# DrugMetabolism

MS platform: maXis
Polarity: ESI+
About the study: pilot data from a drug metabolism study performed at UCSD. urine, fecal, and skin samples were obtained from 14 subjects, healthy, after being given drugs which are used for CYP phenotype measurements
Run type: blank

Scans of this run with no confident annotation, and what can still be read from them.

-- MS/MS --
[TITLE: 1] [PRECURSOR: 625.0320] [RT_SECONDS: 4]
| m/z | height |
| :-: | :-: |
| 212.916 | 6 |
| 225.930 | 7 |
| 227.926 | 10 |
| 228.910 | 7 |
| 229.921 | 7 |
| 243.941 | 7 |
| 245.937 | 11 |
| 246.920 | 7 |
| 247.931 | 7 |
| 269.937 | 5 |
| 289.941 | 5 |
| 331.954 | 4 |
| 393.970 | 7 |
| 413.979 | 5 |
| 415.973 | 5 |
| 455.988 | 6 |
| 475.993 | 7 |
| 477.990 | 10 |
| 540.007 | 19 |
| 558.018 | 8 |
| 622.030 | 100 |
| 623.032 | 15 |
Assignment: Reads as inorganic or metal-containing ion. (p = 0.80)

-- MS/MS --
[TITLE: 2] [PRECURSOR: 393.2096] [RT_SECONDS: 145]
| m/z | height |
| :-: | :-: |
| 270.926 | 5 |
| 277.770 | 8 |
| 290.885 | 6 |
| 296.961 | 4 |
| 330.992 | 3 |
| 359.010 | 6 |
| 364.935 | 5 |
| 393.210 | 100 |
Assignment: Ion formula C16H34NaO9+; adduct and structure open. This ion alone may not settle the call.

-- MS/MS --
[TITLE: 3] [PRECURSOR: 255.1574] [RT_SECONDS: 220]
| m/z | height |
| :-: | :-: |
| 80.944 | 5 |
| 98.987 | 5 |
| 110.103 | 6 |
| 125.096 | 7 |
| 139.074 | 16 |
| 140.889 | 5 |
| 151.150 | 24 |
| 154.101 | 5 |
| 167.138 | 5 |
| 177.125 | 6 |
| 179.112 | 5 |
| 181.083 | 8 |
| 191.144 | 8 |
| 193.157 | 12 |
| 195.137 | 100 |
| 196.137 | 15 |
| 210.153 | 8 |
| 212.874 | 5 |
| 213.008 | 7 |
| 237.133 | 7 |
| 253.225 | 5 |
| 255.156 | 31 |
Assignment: Ion formula probably C12H24NaO4+. (p = 0.57).
Assigned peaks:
255.156 C12H24NaO4+ (precursor)
193.157 C11H22NaO+
181.083 C8H14NaO3+
167.138 C9H20NaO+
139.074 C8H11O2+
125.096 C8H13O+

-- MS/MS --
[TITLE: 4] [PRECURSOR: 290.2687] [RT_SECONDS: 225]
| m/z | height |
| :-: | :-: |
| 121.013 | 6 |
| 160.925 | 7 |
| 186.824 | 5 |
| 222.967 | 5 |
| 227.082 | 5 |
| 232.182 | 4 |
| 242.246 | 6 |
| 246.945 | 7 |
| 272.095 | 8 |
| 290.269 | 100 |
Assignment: Ion formula probably C16H36NO3+. A better scan would help confirm this.

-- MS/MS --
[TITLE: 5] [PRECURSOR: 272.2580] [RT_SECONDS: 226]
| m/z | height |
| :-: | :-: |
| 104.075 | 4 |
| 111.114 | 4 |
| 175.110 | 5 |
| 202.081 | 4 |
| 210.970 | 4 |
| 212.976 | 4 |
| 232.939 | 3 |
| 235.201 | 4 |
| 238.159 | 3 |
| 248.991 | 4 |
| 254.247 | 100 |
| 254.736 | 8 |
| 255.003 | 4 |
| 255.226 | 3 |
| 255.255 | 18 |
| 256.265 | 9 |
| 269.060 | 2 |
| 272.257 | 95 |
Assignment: Ion formula C16H34NO2+; adduct and structure open. A better scan would help confirm this. (p = 0.96).
Assigned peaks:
272.257 C16H34NO2+ (precursor)
254.247 C16H32NO+

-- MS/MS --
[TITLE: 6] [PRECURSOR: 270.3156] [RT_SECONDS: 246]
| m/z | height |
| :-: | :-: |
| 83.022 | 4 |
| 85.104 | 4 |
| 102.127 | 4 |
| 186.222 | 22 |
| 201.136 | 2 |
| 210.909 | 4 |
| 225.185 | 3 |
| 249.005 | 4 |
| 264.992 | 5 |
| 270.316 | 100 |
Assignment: Ion formula C18H40N+; adduct and structure open.

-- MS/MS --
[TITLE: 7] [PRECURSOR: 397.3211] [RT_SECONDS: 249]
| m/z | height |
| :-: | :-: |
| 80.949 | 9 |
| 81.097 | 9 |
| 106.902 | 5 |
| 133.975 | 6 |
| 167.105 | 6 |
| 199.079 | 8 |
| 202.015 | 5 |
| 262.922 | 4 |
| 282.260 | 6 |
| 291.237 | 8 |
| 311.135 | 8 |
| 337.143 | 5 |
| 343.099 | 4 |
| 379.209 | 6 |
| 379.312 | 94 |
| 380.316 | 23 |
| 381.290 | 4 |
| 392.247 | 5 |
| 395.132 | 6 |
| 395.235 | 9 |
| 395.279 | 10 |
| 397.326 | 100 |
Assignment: Ranked ion formulas (unconfirmed): C26H41N2O+ (31% of fragment height). The first would be C26H40N2O as [M+H]+. Under C26H41N2O+: fragment formulas: 381.290 C25H37N2O+, 379.312 C26H39N2+. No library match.

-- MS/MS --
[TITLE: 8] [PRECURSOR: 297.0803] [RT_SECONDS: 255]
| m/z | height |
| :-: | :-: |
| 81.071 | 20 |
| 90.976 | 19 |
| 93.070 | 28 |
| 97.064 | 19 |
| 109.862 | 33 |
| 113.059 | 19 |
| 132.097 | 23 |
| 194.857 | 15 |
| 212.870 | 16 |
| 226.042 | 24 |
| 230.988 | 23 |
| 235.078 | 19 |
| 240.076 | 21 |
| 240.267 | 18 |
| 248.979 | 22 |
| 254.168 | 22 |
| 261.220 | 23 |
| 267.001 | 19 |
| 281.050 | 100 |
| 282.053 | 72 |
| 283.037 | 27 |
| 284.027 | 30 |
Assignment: Fragments with one fitting formula: 93.070 C7H9+, 81.071 C6H9+. No formula scored well. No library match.

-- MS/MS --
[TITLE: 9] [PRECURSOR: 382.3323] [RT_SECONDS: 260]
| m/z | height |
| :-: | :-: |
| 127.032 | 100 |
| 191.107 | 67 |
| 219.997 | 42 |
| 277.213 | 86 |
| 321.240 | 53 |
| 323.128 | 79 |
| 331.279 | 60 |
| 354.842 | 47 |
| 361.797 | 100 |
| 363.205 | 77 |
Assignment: Ion formula probably C23H44NO3+. This ion alone may not settle the call.

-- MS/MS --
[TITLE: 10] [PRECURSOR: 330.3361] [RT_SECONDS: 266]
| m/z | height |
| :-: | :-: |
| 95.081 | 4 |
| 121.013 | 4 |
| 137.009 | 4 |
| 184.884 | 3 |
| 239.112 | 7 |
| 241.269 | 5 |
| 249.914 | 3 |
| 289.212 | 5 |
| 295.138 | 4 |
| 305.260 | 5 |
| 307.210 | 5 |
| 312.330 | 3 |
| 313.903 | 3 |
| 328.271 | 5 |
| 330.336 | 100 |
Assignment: Ion formula probably C20H44NO2+. A better scan would help confirm this.

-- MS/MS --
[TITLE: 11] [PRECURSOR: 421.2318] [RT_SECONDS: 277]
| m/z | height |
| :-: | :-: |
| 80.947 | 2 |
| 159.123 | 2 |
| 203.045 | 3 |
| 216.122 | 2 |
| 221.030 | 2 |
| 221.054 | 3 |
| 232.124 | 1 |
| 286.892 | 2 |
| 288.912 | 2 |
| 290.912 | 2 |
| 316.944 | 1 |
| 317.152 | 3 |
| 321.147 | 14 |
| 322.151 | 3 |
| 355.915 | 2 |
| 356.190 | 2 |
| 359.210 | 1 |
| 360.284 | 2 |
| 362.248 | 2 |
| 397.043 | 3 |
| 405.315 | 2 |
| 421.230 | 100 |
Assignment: Ion formula C18H39NaO7P+; adduct and structure open.

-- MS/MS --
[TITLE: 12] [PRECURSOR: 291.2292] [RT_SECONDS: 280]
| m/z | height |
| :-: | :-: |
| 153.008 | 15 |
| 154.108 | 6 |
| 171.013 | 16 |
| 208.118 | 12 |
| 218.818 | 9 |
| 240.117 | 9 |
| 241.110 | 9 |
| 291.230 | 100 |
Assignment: Ion formula probably C17H32NaO2+. This ion alone may not settle the call.

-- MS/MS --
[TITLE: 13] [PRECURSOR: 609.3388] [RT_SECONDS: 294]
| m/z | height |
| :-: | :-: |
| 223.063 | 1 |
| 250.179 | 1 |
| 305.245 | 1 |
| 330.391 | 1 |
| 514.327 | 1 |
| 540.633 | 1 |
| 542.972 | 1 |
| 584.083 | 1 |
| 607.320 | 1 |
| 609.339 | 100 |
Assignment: Ion formula C34H50NaO8+; adduct and structure open. This ion alone may not settle the call.

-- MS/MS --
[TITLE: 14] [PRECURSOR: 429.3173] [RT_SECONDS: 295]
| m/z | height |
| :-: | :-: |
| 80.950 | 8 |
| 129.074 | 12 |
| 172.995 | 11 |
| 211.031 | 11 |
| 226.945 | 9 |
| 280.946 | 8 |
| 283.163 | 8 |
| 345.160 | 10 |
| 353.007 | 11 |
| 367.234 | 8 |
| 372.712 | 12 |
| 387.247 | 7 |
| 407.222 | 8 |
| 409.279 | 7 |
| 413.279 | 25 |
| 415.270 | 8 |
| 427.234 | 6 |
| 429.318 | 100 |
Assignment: Ion formula probably C24H45O6+. A better scan would help confirm this.

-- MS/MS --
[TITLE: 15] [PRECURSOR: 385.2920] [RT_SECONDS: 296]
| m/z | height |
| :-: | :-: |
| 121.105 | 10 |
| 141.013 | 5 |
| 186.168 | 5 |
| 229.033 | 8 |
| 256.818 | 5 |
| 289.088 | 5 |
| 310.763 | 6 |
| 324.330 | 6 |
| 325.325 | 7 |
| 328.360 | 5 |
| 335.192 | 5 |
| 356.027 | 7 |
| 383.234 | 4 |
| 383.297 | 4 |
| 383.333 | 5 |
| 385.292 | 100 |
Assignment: Ion formula C20H42NaO5+; adduct and structure open. This ion alone may not settle the call.

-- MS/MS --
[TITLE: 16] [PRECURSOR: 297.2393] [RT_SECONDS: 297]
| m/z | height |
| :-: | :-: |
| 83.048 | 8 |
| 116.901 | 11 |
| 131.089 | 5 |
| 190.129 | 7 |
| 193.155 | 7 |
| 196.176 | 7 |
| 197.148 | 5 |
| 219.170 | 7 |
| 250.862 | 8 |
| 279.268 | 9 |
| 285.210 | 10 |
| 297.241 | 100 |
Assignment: Ion formula probably C18H33O3+. A better scan would help confirm this.

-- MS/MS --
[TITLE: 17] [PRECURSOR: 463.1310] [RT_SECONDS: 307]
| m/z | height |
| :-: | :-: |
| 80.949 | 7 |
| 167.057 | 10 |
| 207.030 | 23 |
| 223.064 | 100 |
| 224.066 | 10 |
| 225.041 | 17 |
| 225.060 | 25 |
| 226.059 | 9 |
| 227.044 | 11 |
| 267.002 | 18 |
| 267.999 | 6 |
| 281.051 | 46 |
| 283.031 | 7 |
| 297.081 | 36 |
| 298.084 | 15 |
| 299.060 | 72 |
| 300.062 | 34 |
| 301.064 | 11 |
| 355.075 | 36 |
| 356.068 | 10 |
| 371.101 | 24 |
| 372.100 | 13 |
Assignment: No formula scored well. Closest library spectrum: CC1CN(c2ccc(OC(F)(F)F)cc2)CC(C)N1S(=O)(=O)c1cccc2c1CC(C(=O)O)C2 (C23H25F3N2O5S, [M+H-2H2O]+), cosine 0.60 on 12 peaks; too weak to name it.

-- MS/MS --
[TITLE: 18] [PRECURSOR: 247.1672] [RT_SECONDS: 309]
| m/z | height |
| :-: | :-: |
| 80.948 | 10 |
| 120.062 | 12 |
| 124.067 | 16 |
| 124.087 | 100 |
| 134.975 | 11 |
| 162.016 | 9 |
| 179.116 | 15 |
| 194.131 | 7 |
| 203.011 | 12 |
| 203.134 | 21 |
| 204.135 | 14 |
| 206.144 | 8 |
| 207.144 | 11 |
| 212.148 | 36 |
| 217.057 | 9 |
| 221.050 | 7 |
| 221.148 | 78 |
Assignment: Ion formula probably C12H19N6+. A better scan would help confirm this. (p = 0.83).
Assigned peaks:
221.148 C10H17N6+
124.087 C6H10N3+

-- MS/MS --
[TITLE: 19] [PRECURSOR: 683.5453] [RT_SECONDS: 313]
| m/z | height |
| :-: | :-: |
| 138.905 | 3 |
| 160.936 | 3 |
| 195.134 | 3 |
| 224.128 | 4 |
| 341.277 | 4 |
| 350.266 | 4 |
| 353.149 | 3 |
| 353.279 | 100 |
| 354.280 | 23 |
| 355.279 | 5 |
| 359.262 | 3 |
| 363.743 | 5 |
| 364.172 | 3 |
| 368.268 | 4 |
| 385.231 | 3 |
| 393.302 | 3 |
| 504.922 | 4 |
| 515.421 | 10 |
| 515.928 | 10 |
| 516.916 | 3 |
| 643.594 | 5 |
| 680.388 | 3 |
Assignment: Ion formula C38H76NaO8+; adduct and structure open. A better scan would help confirm this. (p = 0.93)

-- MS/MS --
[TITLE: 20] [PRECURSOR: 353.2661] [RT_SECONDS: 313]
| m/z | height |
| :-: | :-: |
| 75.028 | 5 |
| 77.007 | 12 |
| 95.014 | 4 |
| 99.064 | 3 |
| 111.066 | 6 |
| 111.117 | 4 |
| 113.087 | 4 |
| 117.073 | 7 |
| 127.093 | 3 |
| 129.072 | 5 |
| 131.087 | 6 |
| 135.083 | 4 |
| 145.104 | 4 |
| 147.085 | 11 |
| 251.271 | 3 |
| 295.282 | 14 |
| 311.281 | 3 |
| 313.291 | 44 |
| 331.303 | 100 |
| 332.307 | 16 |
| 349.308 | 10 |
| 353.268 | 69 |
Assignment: Ion formula probably C19H38NaO4+. This ion alone may not settle the call. Much of the strong signal is not assigned to this ion.

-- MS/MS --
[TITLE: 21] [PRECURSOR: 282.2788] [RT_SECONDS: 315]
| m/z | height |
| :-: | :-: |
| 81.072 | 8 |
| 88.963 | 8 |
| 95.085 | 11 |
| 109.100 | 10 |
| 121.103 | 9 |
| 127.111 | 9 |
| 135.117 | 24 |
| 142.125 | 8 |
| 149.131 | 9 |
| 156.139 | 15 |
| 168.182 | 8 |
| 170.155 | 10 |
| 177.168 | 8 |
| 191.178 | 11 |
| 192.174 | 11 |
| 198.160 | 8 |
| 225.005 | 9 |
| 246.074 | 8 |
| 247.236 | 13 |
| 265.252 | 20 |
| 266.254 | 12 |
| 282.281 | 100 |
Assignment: Ion C18H36NO+, likely [M+H]+ of C18H35NO; structure open.

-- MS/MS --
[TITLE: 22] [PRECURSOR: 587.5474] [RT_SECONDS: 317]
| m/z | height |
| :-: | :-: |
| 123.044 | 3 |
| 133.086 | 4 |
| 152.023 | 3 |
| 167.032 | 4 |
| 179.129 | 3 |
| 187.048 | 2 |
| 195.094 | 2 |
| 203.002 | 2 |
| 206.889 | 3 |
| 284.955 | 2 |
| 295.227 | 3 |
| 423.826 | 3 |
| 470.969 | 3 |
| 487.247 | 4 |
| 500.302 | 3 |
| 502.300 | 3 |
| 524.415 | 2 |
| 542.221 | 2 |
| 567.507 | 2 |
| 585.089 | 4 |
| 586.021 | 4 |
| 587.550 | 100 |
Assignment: Ion formula probably C36H72N2NaO2+. This ion alone may not settle the call.
